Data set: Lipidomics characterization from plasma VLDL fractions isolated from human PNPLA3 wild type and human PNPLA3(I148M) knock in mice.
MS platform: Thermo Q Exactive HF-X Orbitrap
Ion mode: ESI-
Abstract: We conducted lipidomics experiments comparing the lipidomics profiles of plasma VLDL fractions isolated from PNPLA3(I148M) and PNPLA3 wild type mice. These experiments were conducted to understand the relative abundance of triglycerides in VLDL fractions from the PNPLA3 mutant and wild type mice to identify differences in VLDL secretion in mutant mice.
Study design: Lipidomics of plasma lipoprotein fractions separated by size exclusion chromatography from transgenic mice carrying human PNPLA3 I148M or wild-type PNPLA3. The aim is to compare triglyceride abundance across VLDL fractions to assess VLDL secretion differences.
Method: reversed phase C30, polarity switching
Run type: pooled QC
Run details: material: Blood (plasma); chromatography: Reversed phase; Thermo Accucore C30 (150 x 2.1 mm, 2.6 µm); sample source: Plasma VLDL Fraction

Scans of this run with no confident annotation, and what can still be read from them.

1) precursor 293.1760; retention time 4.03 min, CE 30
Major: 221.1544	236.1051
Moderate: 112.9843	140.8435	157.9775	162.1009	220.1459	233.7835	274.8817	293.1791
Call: Ion formula probably C17H25O4-. This scan alone may not settle the call. (p = 0.77).
Annotated peaks: 220.1459 = C14H20O2-•; 221.1544 = C14H21O2-; 236.1051 = C13H16O4-•

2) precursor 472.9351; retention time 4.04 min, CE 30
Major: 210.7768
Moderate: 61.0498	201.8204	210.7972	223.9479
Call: Reads as inorganic or metal-containing ion. (p = 0.65)

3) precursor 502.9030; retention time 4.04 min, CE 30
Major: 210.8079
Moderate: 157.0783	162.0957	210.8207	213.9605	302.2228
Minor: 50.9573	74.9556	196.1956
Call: Reads as inorganic or metal-containing ion. (p = 0.65)

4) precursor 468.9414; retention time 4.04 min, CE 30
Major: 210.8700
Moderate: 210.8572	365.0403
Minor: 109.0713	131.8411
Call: Reads as inorganic or metal-containing ion. (p = 0.65)

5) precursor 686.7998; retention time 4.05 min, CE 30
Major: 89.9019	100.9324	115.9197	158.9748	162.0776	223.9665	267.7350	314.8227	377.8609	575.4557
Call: Reads as inorganic or metal-containing ion. (p = 0.65)

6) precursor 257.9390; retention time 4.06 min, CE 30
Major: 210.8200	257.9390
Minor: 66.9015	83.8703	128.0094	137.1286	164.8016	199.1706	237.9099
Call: Reads as inorganic or metal-containing ion. (p = 0.65)

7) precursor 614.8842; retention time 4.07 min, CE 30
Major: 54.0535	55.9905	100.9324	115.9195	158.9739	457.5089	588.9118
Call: Reads as inorganic or metal-containing ion. (p = 0.65)

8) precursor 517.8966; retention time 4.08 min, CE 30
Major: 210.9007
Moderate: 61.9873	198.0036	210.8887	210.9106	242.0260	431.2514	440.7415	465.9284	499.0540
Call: Reads as inorganic or metal-containing ion. (p = 0.65)

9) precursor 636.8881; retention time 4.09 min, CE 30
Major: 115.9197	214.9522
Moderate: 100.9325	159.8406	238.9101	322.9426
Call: Reads as inorganic or metal-containing ion. (p = 0.65)

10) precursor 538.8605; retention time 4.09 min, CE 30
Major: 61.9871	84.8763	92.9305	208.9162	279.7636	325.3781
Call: Reads as inorganic or metal-containing ion. (p = 0.65)

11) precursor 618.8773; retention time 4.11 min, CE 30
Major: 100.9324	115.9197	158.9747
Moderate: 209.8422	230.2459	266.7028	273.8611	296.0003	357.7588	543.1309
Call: Reads as inorganic or metal-containing ion. (p = 0.65)

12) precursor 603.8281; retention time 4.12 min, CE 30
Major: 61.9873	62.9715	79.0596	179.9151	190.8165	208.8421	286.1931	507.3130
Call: Reads as inorganic or metal-containing ion. (p = 0.65)

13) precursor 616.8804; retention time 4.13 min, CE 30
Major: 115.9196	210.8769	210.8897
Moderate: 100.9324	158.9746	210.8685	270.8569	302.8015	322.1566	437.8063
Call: Reads as inorganic or metal-containing ion. (p = 0.65)

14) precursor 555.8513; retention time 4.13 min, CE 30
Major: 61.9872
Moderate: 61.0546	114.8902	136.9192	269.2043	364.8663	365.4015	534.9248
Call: Reads as inorganic or metal-containing ion. (p = 0.65)

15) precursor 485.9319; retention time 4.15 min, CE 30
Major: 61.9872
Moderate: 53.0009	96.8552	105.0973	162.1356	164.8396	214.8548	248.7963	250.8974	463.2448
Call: Reads as inorganic or metal-containing ion. (p = 0.65)

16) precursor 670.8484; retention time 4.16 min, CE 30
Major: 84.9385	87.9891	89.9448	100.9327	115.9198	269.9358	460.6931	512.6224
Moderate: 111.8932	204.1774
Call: Reads as inorganic or metal-containing ion. (p = 0.65)

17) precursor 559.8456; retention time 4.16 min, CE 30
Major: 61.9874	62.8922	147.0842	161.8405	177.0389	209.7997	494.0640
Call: Reads as inorganic or metal-containing ion. (p = 0.65)

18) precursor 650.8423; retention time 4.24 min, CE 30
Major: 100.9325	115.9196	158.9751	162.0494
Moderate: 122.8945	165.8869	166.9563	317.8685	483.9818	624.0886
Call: Reads as inorganic or metal-containing ion. (p = 0.65)

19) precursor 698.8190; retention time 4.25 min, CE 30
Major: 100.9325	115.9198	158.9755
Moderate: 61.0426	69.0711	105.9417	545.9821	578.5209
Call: Reads as inorganic or metal-containing ion. (p = 0.65)

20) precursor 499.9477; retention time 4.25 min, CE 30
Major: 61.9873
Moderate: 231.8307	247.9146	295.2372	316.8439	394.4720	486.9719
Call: Reads as inorganic or metal-containing ion. (p = 0.65)

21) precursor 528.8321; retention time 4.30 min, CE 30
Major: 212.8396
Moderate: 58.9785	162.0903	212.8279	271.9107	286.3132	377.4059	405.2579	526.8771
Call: Reads as inorganic or metal-containing ion. (p = 0.65)

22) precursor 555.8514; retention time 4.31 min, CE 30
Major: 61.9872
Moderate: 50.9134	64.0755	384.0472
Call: Reads as inorganic or metal-containing ion. (p = 0.65)

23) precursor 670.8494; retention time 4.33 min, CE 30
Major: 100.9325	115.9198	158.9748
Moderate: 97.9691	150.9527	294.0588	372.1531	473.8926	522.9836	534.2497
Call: Reads as inorganic or metal-containing ion. (p = 0.65)

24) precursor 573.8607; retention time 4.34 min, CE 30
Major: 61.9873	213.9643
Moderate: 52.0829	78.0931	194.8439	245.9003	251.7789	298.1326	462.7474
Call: Reads as inorganic or metal-containing ion. (p = 0.65)

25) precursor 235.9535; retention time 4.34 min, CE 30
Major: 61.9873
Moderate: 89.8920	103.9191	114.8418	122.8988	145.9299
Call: Reads as inorganic or metal-containing ion. (p = 0.65) The spectrum may be mixed.

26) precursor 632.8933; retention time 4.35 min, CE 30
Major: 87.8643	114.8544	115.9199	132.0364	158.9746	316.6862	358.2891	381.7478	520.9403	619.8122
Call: Reads as inorganic or metal-containing ion. (p = 0.65)

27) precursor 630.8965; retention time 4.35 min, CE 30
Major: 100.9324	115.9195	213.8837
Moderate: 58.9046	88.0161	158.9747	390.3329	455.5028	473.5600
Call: Reads as inorganic or metal-containing ion. (p = 0.65)

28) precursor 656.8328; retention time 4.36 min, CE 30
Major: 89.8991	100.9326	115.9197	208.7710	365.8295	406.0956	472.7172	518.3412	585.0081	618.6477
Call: Reads as inorganic or metal-containing ion. (p = 0.65)

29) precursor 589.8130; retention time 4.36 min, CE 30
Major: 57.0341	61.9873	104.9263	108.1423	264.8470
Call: Reads as inorganic or metal-containing ion. (p = 0.65)

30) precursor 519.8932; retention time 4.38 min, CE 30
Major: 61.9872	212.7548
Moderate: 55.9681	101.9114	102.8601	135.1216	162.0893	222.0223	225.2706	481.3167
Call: Reads as inorganic or metal-containing ion. (p = 0.65)

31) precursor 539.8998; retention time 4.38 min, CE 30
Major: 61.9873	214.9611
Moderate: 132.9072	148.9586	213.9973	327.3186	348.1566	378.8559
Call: Reads as inorganic or metal-containing ion. (p = 0.65)

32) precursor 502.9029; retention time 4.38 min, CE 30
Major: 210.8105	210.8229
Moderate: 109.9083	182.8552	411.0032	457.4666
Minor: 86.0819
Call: Reads as inorganic or metal-containing ion. (p = 0.65)

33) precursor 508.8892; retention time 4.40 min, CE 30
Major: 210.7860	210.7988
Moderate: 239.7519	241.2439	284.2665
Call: Reads as inorganic or metal-containing ion. (p = 0.65)

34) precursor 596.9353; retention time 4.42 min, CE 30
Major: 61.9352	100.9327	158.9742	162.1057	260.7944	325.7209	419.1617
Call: Reads as inorganic or metal-containing ion. (p = 0.65)
